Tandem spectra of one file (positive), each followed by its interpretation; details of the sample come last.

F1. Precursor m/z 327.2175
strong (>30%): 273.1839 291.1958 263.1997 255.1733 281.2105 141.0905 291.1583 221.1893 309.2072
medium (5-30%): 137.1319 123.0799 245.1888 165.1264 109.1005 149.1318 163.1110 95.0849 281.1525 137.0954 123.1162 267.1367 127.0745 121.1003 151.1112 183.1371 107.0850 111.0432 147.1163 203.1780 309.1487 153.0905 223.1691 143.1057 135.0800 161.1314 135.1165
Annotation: Mass differences fit H2O to 309.2072, 2 H2O to 291.1958, CH2O2 to 281.2105. Fragments with one fitting formula: 165.1264 C11H17O+, 163.1110 C11H15O+, 161.1314 C12H17+, 153.0905 C9H13O2+, 151.1112 C10H15O+, 149.1318 C11H17+, 147.1163 C11H15+, 143.1057 C8H15O2+, 141.0905 C8H13O2+, 137.1319 C10H17+, 137.0954 C9H13O+, 135.1165 C10H15+, 135.0800 C9H11O+, 127.0745 C7H11O2+, 123.1162 C9H15+, 123.0799 C8H11O+, 121.1003 C9H13+, 111.0432 C6H7O2+, 109.1005 C8H13+, 107.0850 C8H11+, 95.0849 C7H11+. Retention 454 s.

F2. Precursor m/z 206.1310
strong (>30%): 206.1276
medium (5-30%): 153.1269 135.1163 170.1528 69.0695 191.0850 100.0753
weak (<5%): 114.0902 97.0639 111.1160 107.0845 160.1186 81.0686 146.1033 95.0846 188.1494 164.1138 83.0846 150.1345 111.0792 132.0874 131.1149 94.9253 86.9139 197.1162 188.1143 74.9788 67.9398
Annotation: Fragments with one fitting formula: 170.1528 C10H20NO+, 153.1269 C10H17O+, 135.1163 C10H15+, 111.1160 C8H15+, 100.0753 C5H10NO+, 69.0695 C5H9+. Retention 458 s.

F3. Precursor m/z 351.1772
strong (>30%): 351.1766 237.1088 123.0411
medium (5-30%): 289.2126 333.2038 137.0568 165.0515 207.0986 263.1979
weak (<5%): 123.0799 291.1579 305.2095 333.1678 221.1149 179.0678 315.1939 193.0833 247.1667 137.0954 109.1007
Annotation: Likely formula C17H28O6 ([M+Na]+, ion C17H28NaO6+). Confidence 0.72. Retention 460 s.
Assigned peaks: 351.1766 C17H28NaO6+ (precursor); 291.1579 C17H23O4+; 263.1979 C15H28NaO2+; 247.1667 C14H24NaO2+; 237.1088 C11H18NaO4+; 207.0986 C10H16NaO3+; 193.0833 C9H14NaO3+; 179.0678 C8H12NaO3+; 165.0515 C7H10NaO3+; 137.0954 C9H13O+; 137.0568 C6H10NaO2+; 123.0799 C8H11O+; 123.0411 C5H8NaO2+; 109.1007 C8H13+

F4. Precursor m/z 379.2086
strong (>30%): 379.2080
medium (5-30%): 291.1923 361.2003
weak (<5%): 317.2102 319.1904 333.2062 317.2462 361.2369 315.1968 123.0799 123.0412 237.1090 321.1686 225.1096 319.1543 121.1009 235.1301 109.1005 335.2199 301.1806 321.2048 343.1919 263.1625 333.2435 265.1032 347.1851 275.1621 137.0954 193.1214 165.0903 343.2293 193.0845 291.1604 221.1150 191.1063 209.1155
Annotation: Ion formula probably C21H31O6+. Retention 463 s.

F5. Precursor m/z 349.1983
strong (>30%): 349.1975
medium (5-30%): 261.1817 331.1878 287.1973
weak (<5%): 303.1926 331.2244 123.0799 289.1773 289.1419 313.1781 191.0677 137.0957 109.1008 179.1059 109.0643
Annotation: Likely formula C18H30O5 ([M+Na]+, ion C18H30NaO5+). Confidence 0.74. Retention 464 s.
Assigned peaks: 349.1975 C18H30NaO5+ (precursor); 303.1926 C17H28NaO3+; 287.1973 C17H28NaO2+; 261.1817 C15H26NaO2+; 191.0677 C9H12NaO3+; 179.1059 C11H15O2+; 137.0957 C9H13O+; 123.0799 C8H11O+; 109.1008 C8H13+; 109.0643 C7H9O+

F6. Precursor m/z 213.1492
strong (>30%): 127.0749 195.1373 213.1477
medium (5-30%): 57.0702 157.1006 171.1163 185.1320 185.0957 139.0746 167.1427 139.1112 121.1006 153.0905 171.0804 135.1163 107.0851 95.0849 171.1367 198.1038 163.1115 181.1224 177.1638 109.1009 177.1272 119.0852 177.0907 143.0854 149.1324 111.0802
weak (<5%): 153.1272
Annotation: Mass differences fit H2O to 195.1373, CH2O2 to 167.1427. Fragments with one fitting formula: 171.1163 C13H15+, 167.1427 C11H19O+, 157.1006 C12H13+, 153.0905 C9H13O2+, 143.0854 C11H11+, 139.1112 C9H15O+, 135.1163 C10H15+, 127.0749 C7H11O2+, 121.1006 C9H13+, 111.0802 C7H11O+, 109.1009 C8H13+, 107.0851 C8H11+, 95.0849 C7H11+. Retention 465 s.

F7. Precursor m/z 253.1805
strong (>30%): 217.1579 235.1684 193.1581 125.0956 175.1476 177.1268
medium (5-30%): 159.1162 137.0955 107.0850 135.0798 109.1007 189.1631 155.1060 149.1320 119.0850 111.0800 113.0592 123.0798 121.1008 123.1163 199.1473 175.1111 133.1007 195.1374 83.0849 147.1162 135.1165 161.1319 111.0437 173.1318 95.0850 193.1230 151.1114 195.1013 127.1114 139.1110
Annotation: Mass differences fit H2O to 235.1684, 2 H2O to 217.1579, C2H4O2 to 193.1581, CH2O2 + H2O to 189.1631. Fragments with one fitting formula: 161.1319 C12H17+, 155.1060 C9H15O2+, 151.1114 C10H15O+, 149.1320 C11H17+, 147.1162 C11H15+, 139.1110 C9H15O+, 137.0955 C9H13O+, 135.1165 C10H15+, 135.0798 C9H11O+, 133.1007 C10H13+, 127.1114 C8H15O+, 125.0956 C8H13O+, 123.1163 C9H15+, 123.0798 C8H11O+, 121.1008 C9H13+, 119.0850 C9H11+, 113.0592 C6H9O2+, 111.0800 C7H11O+, 111.0437 C6H7O2+, 109.1007 C8H13+, 107.0850 C8H11+, 95.0850 C7H11+, 83.0849 C6H11+. Retention 469 s.

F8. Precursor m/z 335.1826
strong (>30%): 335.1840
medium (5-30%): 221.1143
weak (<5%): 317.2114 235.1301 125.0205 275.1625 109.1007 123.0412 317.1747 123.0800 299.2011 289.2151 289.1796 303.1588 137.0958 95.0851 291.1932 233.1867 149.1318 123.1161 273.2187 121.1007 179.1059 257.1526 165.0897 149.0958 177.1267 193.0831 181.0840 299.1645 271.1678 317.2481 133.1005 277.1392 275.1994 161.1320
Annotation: Mass differences fit CO2 to 291.1932. Fragments with one fitting formula: 161.1320 C12H17+, 149.1318 C11H17+, 149.0958 C10H13O+, 137.0958 C9H13O+, 133.1005 C10H13+, 123.1161 C9H15+, 123.0800 C8H11O+, 121.1007 C9H13+, 109.1007 C8H13+, 95.0851 C7H11+. Retention 469 s.

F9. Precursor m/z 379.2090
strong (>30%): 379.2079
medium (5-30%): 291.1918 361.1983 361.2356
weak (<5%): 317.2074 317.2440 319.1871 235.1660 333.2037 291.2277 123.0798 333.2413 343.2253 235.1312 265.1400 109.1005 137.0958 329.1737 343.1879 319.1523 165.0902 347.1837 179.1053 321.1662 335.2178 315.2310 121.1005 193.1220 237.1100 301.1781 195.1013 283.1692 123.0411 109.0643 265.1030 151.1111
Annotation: Ion formula probably C21H31O6+. Retention 471 s.

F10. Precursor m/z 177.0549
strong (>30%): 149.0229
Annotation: Ion formula probably C10H9O3+. A better scan would help confirm this. Confidence 0.58. Retention 474 s.
Assigned peaks: 149.0229 C8H5O3+
Possible structures for C10H10O4 [M+H-H2O]+ (probability): Monoethyl phthalate, CCOC(=O)c1ccccc1C(=O)O: 0.31; something else: 0.69

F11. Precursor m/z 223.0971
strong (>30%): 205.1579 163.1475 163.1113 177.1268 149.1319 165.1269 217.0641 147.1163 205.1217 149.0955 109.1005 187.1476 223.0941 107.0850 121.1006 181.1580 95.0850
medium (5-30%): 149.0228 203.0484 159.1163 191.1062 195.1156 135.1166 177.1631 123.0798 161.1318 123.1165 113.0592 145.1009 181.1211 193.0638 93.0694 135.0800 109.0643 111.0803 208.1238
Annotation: Mass differences fit C2H2O3 to 149.0955. Fragments with one fitting formula: 163.1113 C11H15O+, 149.0955 C10H13O+, 147.1163 C11H15+, 145.1009 C11H13+, 135.1166 C10H15+, 135.0800 C9H11O+, 123.0798 C8H11O+, 121.1006 C9H13+, 113.0592 C6H9O2+, 111.0803 C7H11O+, 109.1005 C8H13+, 109.0643 C7H9O+, 107.0850 C8H11+, 95.0850 C7H11+, 93.0694 C7H9+. Retention 474 s.

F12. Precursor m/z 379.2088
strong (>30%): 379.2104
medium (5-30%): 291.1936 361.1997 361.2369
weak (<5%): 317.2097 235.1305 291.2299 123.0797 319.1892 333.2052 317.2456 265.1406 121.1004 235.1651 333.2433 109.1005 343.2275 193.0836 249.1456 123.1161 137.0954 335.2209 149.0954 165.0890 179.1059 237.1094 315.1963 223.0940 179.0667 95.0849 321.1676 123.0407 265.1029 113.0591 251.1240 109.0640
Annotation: Ion formula probably C21H31O6+. Confidence 0.77. Retention 475 s.
Assigned peaks: 379.2104 C21H31O6+ (precursor); 361.1997 C21H29O5+; 335.2209 C20H31O4+; 333.2052 C20H29O4+; 321.1676 C18H25O5+; 319.1892 C19H27O4+; 317.2097 C20H29O3+; 291.2299 C19H31O2+; 291.1936 C18H27O3+; 179.1059 C11H15O2+; 149.0954 C10H13O+; 137.0954 C9H13O+; 123.1161 C9H15+; 123.0797 C8H11O+; 121.1004 C9H13+; 113.0591 C6H9O2+; 109.1005 C8H13+; 109.0640 C7H9O+; 95.0849 C7H11+

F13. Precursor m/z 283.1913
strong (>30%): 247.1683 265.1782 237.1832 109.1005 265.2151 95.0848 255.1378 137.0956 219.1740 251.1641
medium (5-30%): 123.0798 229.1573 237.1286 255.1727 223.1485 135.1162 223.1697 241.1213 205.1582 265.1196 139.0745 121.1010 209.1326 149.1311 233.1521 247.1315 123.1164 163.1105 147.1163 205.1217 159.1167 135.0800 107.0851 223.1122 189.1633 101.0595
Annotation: Mass differences fit CH4O to 251.1641, C2H4O2 to 223.1697, CH2O2 + H2O to 219.1740. Fragments with one fitting formula: 147.1163 C11H15+, 137.0956 C9H13O+, 135.1162 C10H15+, 135.0800 C9H11O+, 123.1164 C9H15+, 123.0798 C8H11O+, 121.1010 C9H13+, 109.1005 C8H13+, 107.0851 C8H11+, 101.0595 C5H9O2+, 95.0848 C7H11+. Retention 478 s.

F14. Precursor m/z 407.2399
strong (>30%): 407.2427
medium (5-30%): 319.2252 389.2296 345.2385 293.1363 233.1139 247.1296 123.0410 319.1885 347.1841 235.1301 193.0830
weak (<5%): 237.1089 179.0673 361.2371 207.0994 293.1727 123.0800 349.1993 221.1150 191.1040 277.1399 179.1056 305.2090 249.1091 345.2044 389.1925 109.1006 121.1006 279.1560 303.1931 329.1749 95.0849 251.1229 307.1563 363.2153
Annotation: Mass differences fit H2O to 389.2296. Fragments with one fitting formula: 123.0800 C8H11O+, 121.1006 C9H13+, 109.1006 C8H13+, 95.0849 C7H11+. Retention 480 s.

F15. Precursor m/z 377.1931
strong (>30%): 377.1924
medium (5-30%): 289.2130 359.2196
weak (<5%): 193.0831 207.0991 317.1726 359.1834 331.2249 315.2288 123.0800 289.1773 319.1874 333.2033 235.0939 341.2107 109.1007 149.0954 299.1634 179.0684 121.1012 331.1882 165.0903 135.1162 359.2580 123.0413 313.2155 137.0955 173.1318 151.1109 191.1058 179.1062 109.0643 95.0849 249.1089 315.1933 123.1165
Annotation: Ion formula probably C19H30NaO6+. Confidence 0.56. Retention 482 s.
Assigned peaks: 377.1924 C19H30NaO6+ (precursor); 333.2033 C18H30NaO4+; 319.1874 C17H28NaO4+; 317.1726 C19H25O4+; 299.1634 C19H23O3+; 289.2130 C17H30NaO2+; 249.1089 C12H18NaO4+; 235.0939 C11H16NaO4+; 207.0991 C10H16NaO3+; 193.0831 C9H14NaO3+; 191.1058 C12H15O2+; 179.1062 C11H15O2+; 173.1318 C13H17+; 165.0903 C10H13O2+; 151.1109 C10H15O+; 149.0954 C10H13O+; 137.0955 C9H13O+; 135.1162 C10H15+; 123.1165 C9H15+; 123.0800 C8H11O+; 123.0413 C5H8NaO2+; 121.1012 C9H13+; 109.1007 C8H13+; 109.0643 C7H9O+; 95.0849 C7H11+

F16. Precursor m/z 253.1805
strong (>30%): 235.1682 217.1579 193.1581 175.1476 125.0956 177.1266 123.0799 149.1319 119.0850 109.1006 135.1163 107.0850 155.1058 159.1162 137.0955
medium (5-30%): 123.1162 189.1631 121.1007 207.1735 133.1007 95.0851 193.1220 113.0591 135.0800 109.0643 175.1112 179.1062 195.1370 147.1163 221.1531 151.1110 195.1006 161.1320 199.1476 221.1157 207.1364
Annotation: Mass differences fit CH4O to 221.1531, 2 H2O to 217.1579, C2H4O2 to 193.1581, CH2O2 + H2O to 189.1631. Fragments with one fitting formula: 161.1320 C12H17+, 155.1058 C9H15O2+, 151.1110 C10H15O+, 149.1319 C11H17+, 147.1163 C11H15+, 137.0955 C9H13O+, 135.1163 C10H15+, 135.0800 C9H11O+, 133.1007 C10H13+, 125.0956 C8H13O+, 123.1162 C9H15+, 123.0799 C8H11O+, 121.1007 C9H13+, 119.0850 C9H11+, 113.0591 C6H9O2+, 109.1006 C8H13+, 109.0643 C7H9O+, 107.0850 C8H11+, 95.0851 C7H11+. Retention 482 s.

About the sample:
Source given for the study: environmental samples
Mass spectrometer: Q Exactive
Material: deep seawater dissolved organic matter
Setting: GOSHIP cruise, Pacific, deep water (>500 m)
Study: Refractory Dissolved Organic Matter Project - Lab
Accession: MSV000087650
